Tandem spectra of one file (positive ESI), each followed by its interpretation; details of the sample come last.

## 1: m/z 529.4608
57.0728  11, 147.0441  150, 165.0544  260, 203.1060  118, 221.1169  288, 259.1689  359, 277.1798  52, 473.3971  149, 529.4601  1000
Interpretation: [M+H]+ of C35H60O3; a weak lead is CCCCCCCCCCCCCCCCCCOC(=O)C=Cc1cc(C(C)(C)C)c(O)c(C(C)(C)C)c1 or something close to it. Retention time: 8.3 min.
Structure candidates for C35H60O3 [M+H]+, most likely first: 67% CCCCCCCCCCCCCCCCCCOC(=O)C=Cc1cc(C(C)(C)C)c(O)c(C(C)(C)C)c1 | 33% not listed
Peaks: 147.0441 C9H7O2+ | 165.0544 C9H9O3+ | 203.1060 C13H15O2+ | 221.1169 C13H17O3+ | 259.1689 C17H23O2+ | 277.1798 C17H25O3+ | 473.3971 C31H53O3+ loss of C4H8 | 529.4601 C35H61O3+ precursor

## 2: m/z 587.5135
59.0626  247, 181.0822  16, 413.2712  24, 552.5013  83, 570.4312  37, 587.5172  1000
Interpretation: Tentative composition C37H67N2O3+. This ion alone may not settle the call. Retention time: 8.4 min.

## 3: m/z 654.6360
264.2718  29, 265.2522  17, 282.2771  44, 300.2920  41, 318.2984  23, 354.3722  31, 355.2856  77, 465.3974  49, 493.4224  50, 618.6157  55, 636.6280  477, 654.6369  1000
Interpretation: Probably Cer 41:0;O3, C41H83NO4, as [M+H]+. Retention time: 8.4 min.
Peaks: 300.2920 C18H38NO2+ | 354.3722 C23H48NO+ | 355.2856 C21H39O4+ | 618.6157 C41H80NO2+ loss of 2 H2O | 636.6280 C41H82NO3+ loss of H2O | 654.6369 C41H84NO4+ precursor

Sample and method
Organism: Rattus norvegicus
Study design: Plasma metabolomics of rats selected for high or low response to training (HRT, LRT) or high or low intrinsic running capacity (HCR, LCR). Aged rats were trained or left untrained, and young, mature and old animals were compared.
Sample: treatment: untrained control; material: plasma; time: 126 week of age; strain: high capacity runner (HCR); method: RP LC-QTOF; sex: Male
Study: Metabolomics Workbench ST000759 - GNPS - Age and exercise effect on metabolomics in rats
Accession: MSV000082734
